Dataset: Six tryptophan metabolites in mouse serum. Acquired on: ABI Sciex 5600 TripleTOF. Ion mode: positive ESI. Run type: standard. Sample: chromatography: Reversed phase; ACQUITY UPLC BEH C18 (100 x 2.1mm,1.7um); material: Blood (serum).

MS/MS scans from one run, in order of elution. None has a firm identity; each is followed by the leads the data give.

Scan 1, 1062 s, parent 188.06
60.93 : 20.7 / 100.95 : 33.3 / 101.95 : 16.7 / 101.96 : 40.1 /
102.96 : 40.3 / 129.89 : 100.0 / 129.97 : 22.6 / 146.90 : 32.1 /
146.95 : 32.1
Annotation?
Likely inorganic or metal-containing ion. This scan alone may not settle the call.

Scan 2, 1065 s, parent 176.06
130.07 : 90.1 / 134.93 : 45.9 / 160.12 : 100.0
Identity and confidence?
Likely inorganic or metal-containing ion. This scan alone may not settle the call.

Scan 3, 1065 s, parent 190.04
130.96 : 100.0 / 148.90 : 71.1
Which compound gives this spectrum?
Likely inorganic or metal-containing ion. This scan alone may not settle the call.
